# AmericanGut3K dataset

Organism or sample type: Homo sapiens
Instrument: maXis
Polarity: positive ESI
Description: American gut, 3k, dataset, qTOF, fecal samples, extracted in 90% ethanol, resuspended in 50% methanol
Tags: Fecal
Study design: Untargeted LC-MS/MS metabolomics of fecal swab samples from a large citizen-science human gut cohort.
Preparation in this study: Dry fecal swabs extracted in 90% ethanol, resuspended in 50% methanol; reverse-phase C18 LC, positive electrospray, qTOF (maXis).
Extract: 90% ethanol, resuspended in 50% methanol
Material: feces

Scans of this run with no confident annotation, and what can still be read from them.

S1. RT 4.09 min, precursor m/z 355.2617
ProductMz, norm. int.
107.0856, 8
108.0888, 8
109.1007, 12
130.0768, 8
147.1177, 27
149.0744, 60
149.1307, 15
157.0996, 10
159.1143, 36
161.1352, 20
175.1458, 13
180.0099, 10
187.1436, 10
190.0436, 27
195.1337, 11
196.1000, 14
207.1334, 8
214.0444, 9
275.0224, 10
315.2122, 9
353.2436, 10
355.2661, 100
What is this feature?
Low-mass fragments fit 109.1007 C8H13+, 107.0856 C8H11+. Formula: undetermined. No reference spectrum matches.

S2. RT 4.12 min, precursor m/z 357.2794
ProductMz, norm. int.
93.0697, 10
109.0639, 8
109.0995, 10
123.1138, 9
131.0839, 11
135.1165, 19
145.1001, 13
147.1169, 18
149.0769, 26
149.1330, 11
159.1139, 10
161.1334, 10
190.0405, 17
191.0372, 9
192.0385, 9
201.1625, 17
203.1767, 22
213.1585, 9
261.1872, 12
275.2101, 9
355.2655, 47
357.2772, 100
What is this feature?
Ion formula probably C24H37O2+. This scan alone may not settle the call.

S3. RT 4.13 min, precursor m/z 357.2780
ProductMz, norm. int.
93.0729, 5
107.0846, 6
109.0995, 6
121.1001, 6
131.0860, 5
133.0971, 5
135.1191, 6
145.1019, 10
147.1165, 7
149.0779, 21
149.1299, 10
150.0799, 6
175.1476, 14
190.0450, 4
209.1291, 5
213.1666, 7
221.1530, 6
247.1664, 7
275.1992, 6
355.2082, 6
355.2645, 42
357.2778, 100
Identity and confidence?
Ion formula probably C24H37O2+.

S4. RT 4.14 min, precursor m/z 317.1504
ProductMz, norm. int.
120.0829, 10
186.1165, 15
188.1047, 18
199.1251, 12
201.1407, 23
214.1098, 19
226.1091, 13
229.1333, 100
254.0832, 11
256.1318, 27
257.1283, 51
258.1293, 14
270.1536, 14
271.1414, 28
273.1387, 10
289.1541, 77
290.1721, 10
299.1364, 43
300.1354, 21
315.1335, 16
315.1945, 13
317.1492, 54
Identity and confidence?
C17H21N2O4+; most likely C17H20N2O4 as [M+H]+. No structure assigned.
Assigned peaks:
- 214.1098 = C13H14N2O+•
- 226.1091 = C14H14N2O+•
- 229.1333 = C14H17N2O+ (loss of C3H4O3)
- 256.1318 = C16H18NO2+ (loss of CH3NO2)
- 257.1283 = C15H17N2O2+ (loss of C2H4O2)
- 289.1541 = C16H21N2O3+ (loss of CO)
- 317.1492 = C17H21N2O4+ (precursor)

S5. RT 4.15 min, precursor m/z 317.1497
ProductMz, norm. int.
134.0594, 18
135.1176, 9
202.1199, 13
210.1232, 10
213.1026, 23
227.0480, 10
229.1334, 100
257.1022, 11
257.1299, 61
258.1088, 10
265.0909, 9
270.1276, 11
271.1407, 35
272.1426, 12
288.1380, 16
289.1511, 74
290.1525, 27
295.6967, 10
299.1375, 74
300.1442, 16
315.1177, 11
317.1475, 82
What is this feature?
Ion formula probably C17H21N2O4+. This scan alone may not settle the call.

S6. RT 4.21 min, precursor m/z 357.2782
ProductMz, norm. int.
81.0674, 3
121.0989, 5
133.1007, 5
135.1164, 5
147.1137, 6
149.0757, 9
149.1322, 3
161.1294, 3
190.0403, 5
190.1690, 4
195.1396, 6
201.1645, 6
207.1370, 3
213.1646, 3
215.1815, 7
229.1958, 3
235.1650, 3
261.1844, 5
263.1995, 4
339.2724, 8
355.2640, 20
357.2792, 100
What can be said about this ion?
The ion is C24H37O2+.

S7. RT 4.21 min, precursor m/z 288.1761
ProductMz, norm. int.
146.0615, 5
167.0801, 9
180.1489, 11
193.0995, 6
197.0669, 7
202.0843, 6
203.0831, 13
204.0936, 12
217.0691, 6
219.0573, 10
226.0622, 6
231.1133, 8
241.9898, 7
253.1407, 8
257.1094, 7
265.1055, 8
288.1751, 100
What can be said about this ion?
Ion formula probably C21H22N+. This scan alone may not settle the call.

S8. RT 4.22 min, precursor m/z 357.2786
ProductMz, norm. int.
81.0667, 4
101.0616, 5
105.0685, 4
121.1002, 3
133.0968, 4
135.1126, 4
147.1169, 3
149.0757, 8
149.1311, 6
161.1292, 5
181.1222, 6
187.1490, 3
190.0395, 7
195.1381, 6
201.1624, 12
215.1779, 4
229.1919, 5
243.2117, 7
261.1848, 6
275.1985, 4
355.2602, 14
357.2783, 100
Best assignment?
The ion is C24H37O2+.

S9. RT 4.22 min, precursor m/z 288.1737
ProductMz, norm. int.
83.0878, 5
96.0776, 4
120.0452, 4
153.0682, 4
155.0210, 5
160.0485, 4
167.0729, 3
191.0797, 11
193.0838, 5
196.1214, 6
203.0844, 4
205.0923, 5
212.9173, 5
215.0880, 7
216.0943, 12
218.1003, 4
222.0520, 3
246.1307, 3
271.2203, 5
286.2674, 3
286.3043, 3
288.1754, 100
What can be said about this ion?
Tentatively Cyproheptadine, CN1CCC(=C2c3ccccc3C=Cc3ccccc32)CC1 (C21H21N, [M+H]+).

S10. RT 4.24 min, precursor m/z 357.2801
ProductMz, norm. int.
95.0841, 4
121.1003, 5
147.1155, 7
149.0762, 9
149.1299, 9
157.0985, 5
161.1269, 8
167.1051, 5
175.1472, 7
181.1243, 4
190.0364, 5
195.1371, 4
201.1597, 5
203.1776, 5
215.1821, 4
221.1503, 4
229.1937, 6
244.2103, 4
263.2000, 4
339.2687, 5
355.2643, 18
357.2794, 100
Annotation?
Ion formula probably C24H37O2+.

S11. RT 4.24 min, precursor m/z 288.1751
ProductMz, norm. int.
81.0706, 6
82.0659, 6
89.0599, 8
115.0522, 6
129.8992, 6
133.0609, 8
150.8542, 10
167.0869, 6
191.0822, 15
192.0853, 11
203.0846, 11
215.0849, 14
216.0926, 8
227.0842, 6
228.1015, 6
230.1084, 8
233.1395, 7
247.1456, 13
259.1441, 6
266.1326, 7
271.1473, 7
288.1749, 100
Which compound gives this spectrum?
Ion formula probably C21H22N+.

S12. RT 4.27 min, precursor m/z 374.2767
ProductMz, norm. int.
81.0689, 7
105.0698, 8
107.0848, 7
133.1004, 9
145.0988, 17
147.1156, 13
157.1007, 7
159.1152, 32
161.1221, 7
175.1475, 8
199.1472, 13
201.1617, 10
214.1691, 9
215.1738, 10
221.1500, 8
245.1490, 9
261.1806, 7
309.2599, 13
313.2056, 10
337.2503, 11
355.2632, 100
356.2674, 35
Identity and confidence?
Low-mass fragments fit 157.1007 C12H13+, 133.1004 C10H13+, 107.0848 C8H11+, 105.0698 C8H9+, 81.0689 C6H9+. Formula: undetermined. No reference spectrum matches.

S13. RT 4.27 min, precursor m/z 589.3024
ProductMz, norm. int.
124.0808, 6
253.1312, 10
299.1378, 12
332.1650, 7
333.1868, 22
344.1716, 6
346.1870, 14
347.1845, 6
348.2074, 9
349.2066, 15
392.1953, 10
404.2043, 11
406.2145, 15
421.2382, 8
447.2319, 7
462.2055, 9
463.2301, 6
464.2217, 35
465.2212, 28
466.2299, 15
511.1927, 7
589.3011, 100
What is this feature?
C33H41N4O6+; most likely C33H40N4O6 as [M+H]+. No structure assigned. This scan alone may not settle the call.
Possible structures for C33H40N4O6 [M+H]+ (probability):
- C=CC1=C(C)C(CC2=NC(=Cc3[nH]c(CC4NC(=O)C(C)=C4CC)c(C)c3CCC(=O)O)C(CCC(=O)O)=C2C)NC1=O (27%)
- CCC1=C(C)C(C=c2[nH]c(=Cc3[nH]c(CC4NC(=O)C(C)=C4CC)c(C)c3CCC(=O)O)c(CCC(=O)O)c2C)=NC1=O (4%)
- CCC1=C(C)C(=O)N=C1C=c1[nH]c(=Cc2[nH]c(CC3NC(=O)C(CC)=C3C)c(C)c2CCC(=O)O)c(CCC(=O)O)c1C (3%)
- something else (66%)
Assigned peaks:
- 253.1312 = C13H19NO4+•
- 299.1378 = C17H19N2O3+
- 332.1650 = C22H22NO2+
- 344.1716 = C19H24N2O4+•
- 346.1870 = C19H26N2O4+•
- 348.2074 = C22H26N3O+
- 349.2066 = C14H29N4O6+
- 392.1953 = C23H26N3O3+
- 406.2145 = C29H28NO+
- 462.2055 = C31H28NO3+
- 463.2301 = C26H31N4O4+
- 464.2217 = C31H30NO3+
- 466.2299 = C26H32N3O5+
- 589.3011 = C33H41N4O6+ (precursor)

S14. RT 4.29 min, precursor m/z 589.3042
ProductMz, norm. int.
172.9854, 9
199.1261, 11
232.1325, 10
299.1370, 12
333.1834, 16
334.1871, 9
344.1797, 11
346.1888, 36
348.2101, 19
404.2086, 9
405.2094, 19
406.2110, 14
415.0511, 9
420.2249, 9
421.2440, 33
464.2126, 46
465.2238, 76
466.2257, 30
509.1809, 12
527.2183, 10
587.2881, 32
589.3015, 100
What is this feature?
Ion formula probably C33H41N4O6+. This scan alone may not settle the call.
Possible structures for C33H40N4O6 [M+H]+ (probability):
- C=CC1=C(C)C(CC2=NC(=Cc3[nH]c(CC4NC(=O)C(C)=C4CC)c(C)c3CCC(=O)O)C(CCC(=O)O)=C2C)NC1=O (24%)
- something else (76%)
Assigned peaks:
- 232.1325 = C14H18NO2+
- 299.1370 = C17H19N2O3+
- 333.1834 = C23H25O2+
- 334.1871 = C18H26N2O4+•
- 344.1797 = C15H26N3O6+
- 346.1888 = C22H24N3O+
- 348.2101 = C15H30N3O6+
- 404.2086 = C25H28N2O3+•
- 405.2094 = C29H27NO+•
- 406.2110 = C24H28N3O3+
- 421.2440 = C21H33N4O5+
- 465.2238 = C28H33O6+
- 589.3015 = C33H41N4O6+ (precursor)

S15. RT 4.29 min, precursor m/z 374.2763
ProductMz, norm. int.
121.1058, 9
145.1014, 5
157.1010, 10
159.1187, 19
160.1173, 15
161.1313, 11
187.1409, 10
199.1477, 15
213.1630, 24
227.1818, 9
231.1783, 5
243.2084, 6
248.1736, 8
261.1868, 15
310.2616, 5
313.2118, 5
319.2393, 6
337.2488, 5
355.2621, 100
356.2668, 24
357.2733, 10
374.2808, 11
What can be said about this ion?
Low-mass fragments fit 161.1313 C12H17+, 157.1010 C12H13+, 145.1014 C11H13+. Formula: undetermined. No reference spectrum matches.
